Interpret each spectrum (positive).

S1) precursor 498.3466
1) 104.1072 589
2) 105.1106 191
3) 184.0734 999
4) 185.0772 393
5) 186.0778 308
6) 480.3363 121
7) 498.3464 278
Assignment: Ion formula probably C24H51NO7P+. The selected precursor is its M+2 isotope peak. RT 1059 s.

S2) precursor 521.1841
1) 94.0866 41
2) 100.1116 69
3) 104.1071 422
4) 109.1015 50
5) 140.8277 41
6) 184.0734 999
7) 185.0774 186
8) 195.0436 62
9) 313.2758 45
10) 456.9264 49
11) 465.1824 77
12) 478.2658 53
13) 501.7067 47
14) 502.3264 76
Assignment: Fragments with one fitting formula: 104.1071 C5H14NO+, 100.1116 C6H14N+. No confident formula. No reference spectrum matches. RT 1163 s.

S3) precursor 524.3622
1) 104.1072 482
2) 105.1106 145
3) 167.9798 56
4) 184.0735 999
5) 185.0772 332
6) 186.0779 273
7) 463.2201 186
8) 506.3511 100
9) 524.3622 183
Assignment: Ion formula probably C26H53NO7P+. Likely class: Glycerophospholipids. The selected precursor is its M+2 isotope peak. RT 1142 s.

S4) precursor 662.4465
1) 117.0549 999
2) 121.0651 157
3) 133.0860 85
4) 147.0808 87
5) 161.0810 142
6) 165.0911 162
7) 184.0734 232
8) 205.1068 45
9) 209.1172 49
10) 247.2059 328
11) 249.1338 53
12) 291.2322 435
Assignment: Tentatively CCCCCCCCCc1ccc(OCCOCCOCCOCCOCCOCCOCCOCCOCC(=O)OC)cc1 or a related isomer (C34H60O11, [M+NH4]+). Likely class: Phenol ethers. RT 1075 s.
Ranked candidates for C34H60O11 [M+NH4]+: CCCCCCCCCc1ccc(OCCOCCOCCOCCOCCOCCOCCOCCOCC(=O)OC)cc1 (0.24); CCCCCCCCCc1ccc(OCCOCCOCCOCCOCCOCCOCCOCCOCCC(=O)O)cc1 (0.17); none of these (0.59)
Peaks: 117.0549 C5H9O3+; 121.0651 C8H9O+; 133.0860 C6H13O3+; 147.0808 C10H11O+; 161.0810 C7H13O4+; 165.0911 C10H13O2+; 184.0734 C9H12O4+•; 205.1068 C9H17O5+; 209.1172 C12H17O3+; 247.2059 C17H27O+; 249.1338 C11H21O6+; 291.2322 C19H31O2+

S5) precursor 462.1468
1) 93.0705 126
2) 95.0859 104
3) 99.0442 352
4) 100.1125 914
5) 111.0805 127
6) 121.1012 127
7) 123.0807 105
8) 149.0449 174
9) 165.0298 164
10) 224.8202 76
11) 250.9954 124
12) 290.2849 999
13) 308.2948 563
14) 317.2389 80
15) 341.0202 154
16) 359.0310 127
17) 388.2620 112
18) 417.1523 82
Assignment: Fragments with one fitting formula: 149.0449 C5H9O5+, 123.0807 C8H11O+, 121.1012 C9H13+, 111.0805 C7H11O+, 100.1125 C6H14N+, 99.0442 C5H7O2+, 95.0859 C7H11+, 93.0705 C7H9+. No confident formula. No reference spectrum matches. RT 1105 s.

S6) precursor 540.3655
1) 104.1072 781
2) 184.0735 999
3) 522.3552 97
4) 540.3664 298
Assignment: Likely formula C26H54NO8P ([M+H]+, ion C26H55NO8P+). Likely class: Glycerophospholipids. RT 1137 s.
Peaks: 104.1072 C5H14NO+; 184.0735 C5H15NO4P+; 522.3552 C26H53NO7P+ (H2O lost); 540.3664 C26H55NO8P+ (precursor)

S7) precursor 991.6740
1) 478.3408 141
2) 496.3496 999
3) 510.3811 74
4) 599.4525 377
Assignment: Ion formula C48H101N2O14P2+; adduct and structure open. This scan alone may not settle the call. RT 1063 s.
Peaks: 510.3811 C29H52NO6+; 599.4525 C34H63O8+

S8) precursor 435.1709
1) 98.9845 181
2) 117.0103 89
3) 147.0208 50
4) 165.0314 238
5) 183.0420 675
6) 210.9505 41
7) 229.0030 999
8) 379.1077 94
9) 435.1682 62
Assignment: Likely formula C19H32O7P2 ([M+H]+, ion C19H33O7P2+). RT 1127 s.
Ranked candidates for C19H32O7P2 [M+H]+: CC(C)(C)c1ccc(OP2OCC(CO)(COP(O)O)CO2)c(C(C)(C)C)c1 (in silico) (0.18); none of these (0.82)
Peaks: 98.9845 H4O4P+; 147.0208 C5H8O3P+; 165.0314 C5H10O4P+; 229.0030 C5H11O6P2+; 379.1077 C15H25O7P2+ (C4H8 lost); 435.1682 C19H33O7P2+ (precursor)

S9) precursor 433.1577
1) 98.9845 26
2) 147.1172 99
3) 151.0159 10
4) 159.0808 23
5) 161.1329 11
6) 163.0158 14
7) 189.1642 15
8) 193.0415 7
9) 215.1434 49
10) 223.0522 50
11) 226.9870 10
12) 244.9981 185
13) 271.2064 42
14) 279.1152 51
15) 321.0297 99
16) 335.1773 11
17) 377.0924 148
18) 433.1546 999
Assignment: Fragments with one fitting formula: 161.1329 C12H17+, 147.1172 C11H15+. No confident formula. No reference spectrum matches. RT 1152 s.

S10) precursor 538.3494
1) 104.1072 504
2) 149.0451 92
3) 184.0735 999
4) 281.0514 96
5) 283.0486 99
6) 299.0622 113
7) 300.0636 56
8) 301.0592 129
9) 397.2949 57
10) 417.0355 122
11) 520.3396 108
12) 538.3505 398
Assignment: Probably LPC 18:1;O, C26H52NO8P, as [M+H]+. RT 1134 s.
Peaks: 104.1072 C5H14NO+; 149.0451 C5H9O5+; 184.0735 C5H15NO4P+; 397.2949 C23H41O5+ (C3H12NO3P lost); 520.3396 C26H51NO7P+ (H2O lost); 538.3505 C26H53NO8P+ (precursor)

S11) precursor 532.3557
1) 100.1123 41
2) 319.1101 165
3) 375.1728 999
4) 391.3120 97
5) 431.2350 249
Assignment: Tentative formulas, best first: C31H51NO4P+ 0.24. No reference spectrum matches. RT 1113 s.

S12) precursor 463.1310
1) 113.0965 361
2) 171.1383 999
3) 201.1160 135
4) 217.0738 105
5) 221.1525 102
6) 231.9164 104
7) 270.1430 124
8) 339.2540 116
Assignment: Fragments with one fitting formula: 171.1383 C10H19O2+, 113.0965 C7H13O+. No confident formula. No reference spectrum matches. RT 1159 s.

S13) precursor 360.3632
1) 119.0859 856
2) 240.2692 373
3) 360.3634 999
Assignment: Tentatively (4-ethylphenyl)methyl-dimethyl-tetradecylazanium, CCCCCCCCCCCCCC[N+](C)(C)Cc1ccc(CC)cc1 or a related isomer (C25H46N, [M]+). Likely class: Benzene and substituted derivatives. RT 1146 s.
Ranked candidates for C25H46N [M]+: (4-ethylphenyl)methyl-dimethyl-tetradecylazanium, CCCCCCCCCCCCCC[N+](C)(C)Cc1ccc(CC)cc1 (0.37); none of these (0.63)
Peaks: 119.0859 C9H11+; 240.2692 C16H34N+ (C9H12 lost); 360.3634 C25H46N+ (precursor)

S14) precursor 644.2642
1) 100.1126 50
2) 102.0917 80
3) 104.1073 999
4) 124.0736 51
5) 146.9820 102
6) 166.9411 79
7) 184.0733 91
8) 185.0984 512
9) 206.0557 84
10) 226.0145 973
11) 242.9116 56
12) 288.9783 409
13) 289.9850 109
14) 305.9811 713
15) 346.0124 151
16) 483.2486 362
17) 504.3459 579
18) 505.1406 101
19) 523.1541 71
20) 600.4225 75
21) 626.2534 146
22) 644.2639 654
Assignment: Precursor loses H2O to 626.2534. Fragments with one fitting formula: 104.1073 C5H14NO+, 102.0917 C5H12NO+, 100.1126 C6H14N+. No confident formula. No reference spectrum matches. RT 1128 s.

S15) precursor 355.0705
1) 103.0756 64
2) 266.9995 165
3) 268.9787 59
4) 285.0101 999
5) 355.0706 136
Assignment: Likely siloxane background ion. RT 1162 s.

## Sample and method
Sample origin: Mus musculus
Mass spectrometer: LTQ Orbitrap Velos Pro
This injection: material: lung; time: 2 days; method: lipidomics LC-MS/MS positive mode, LTQ Orbitrap Velos Pro
Title: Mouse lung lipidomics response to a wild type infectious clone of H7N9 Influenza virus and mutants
Keywords: omics, lipidomics, H7N9
